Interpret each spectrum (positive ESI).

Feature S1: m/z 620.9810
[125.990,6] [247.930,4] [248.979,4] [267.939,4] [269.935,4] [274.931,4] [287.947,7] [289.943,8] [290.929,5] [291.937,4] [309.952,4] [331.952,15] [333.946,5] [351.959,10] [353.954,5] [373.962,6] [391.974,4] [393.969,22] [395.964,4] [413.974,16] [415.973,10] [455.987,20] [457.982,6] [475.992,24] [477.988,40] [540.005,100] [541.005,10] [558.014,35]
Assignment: Reads as inorganic or metal-containing ion. Confidence 0.80. Observed at 279 s.

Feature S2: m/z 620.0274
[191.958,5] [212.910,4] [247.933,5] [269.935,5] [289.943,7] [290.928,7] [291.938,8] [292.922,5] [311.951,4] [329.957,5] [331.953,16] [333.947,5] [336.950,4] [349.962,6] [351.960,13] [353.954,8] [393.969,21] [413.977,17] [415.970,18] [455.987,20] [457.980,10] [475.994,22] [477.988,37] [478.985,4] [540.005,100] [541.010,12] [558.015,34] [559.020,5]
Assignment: Reads as inorganic or metal-containing ion. Confidence 0.80. Observed at 317 s.

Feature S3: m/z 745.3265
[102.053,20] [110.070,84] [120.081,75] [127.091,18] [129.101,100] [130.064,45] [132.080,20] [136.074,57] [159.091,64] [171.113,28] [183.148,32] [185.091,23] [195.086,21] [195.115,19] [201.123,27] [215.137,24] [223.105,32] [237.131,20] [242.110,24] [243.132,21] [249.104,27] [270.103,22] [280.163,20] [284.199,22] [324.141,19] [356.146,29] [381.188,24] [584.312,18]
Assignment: Low-mass fragments fit 159.091 C10H11N2+, 132.080 C9H10N+, 120.081 C8H10N+. Observed at 395 s.

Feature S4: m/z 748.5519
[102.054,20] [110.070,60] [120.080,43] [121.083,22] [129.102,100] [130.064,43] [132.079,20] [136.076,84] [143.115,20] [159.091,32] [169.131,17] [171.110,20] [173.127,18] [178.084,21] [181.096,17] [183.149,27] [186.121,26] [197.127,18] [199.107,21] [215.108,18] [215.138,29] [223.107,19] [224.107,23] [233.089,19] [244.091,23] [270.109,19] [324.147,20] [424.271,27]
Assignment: Low-mass fragments fit 130.064 C9H8N+, 102.054 C4H8NO2+. Observed at 396 s.

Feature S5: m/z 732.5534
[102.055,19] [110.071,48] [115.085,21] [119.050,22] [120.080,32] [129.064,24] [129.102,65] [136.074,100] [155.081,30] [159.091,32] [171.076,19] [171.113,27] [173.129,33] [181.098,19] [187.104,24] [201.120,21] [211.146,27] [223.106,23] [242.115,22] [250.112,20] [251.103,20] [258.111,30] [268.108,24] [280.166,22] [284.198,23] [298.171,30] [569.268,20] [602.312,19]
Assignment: Low-mass fragments fit 120.080 C8H10N+, 115.085 C5H11N2O+, 102.055 C4H8NO2+. Observed at 396 s.

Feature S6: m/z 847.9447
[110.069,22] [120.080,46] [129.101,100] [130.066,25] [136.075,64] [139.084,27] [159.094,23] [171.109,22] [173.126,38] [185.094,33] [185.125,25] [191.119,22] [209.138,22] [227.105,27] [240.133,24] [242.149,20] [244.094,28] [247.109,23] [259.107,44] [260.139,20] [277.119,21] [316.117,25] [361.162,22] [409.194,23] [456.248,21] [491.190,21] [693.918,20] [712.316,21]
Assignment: Low-mass fragments fit 130.066 C9H8N+, 120.080 C8H10N+. Observed at 399 s.

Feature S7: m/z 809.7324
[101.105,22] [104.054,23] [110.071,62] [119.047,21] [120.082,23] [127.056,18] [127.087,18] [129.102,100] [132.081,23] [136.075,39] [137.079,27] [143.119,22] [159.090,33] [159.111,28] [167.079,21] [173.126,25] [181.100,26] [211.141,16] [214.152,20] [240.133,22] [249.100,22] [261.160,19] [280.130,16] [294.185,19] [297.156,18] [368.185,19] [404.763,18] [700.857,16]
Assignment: Low-mass fragments fit 143.119 C7H15N2O+, 132.081 C9H10N+, 127.087 C6H11N2O+. Observed at 400 s.

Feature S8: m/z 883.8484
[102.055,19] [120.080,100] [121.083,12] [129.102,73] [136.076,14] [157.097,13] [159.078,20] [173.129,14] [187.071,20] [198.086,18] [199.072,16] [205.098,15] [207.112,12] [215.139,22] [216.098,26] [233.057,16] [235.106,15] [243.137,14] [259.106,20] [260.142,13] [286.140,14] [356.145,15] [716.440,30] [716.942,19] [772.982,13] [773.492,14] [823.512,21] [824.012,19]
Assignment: Low-mass fragments fit 102.055 C4H8NO2+. Observed at 402 s.

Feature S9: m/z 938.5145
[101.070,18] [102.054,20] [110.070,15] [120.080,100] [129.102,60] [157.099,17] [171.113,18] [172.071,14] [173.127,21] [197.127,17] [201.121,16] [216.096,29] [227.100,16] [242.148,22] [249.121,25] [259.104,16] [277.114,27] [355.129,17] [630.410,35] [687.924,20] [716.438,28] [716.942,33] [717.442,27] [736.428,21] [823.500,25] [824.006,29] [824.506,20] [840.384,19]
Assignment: Low-mass fragments fit 102.054 C4H8NO2+, 101.070 C4H9N2O+. Observed at 404 s.

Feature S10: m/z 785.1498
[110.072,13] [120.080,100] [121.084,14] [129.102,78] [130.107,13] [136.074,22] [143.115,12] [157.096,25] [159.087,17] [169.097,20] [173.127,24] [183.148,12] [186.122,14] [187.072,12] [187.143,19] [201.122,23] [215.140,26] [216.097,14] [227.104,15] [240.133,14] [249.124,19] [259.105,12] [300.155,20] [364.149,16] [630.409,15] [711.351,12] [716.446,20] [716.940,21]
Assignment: Low-mass fragments fit 120.080 C8H10N+. Observed at 405 s.

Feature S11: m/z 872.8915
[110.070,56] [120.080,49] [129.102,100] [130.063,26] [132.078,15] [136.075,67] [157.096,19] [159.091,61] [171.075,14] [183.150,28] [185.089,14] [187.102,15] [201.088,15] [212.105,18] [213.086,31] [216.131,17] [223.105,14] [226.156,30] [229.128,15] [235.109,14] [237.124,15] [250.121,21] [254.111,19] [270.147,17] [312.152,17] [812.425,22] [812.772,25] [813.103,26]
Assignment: Low-mass fragments fit 120.080 C8H10N+. Observed at 407 s.

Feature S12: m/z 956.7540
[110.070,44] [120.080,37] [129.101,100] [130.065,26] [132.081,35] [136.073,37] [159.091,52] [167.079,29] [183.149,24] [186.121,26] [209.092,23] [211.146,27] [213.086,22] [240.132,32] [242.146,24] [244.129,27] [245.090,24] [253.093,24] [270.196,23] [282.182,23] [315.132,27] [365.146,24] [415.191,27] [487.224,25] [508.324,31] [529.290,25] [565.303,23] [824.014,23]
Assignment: Low-mass fragments fit 132.081 C9H10N+, 130.065 C9H8N+. Observed at 409 s.

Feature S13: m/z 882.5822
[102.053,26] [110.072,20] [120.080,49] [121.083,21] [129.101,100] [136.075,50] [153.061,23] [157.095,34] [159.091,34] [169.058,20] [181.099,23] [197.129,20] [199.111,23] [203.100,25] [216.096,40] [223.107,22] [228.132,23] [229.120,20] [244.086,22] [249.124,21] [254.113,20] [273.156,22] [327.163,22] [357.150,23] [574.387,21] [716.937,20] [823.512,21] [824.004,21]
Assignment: Mass differences fit C3H9N to 823.512. Low-mass fragments fit 120.080 C8H10N+, 102.053 C4H8NO2+. Observed at 410 s.

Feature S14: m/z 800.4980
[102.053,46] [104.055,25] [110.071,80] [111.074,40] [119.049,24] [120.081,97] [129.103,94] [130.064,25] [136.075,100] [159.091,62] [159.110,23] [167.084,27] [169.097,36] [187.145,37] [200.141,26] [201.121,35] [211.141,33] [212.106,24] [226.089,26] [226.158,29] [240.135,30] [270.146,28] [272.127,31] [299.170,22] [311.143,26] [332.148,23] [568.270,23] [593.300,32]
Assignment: Low-mass fragments fit 129.103 C6H13N2O+, 120.081 C8H10N+. Observed at 413 s.

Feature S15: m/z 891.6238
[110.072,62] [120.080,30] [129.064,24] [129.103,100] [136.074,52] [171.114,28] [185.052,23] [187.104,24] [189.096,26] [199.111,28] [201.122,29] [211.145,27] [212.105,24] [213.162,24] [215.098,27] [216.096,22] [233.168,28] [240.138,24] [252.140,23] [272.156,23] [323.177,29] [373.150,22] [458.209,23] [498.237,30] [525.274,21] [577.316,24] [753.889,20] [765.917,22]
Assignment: Low-mass fragments fit 129.103 C6H13N2O+, 120.080 C8H10N+. Observed at 415 s.

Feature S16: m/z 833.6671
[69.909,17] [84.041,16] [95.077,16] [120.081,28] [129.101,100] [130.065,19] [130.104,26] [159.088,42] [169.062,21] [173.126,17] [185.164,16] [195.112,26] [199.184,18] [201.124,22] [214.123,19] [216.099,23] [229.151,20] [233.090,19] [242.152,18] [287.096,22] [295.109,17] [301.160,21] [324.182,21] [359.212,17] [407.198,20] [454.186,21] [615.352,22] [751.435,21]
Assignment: Low-mass fragments fit 130.065 C9H8N+, 120.081 C8H10N+. Observed at 446 s.

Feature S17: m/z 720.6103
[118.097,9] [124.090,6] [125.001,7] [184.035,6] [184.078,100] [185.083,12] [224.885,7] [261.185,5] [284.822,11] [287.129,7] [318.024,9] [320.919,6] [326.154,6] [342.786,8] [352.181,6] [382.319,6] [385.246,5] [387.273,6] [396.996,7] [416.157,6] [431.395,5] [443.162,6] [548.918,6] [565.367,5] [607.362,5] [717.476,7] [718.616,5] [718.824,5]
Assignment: Ion formula probably C44H82NO6+. Much of the strong signal is not assigned to this ion. Observed at 809 s.

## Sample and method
Source: Homo sapiens
MS platform: maXis
This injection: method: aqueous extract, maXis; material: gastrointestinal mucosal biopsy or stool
Data set: Human dataset
Keywords: Human, Gastrointestinal tract
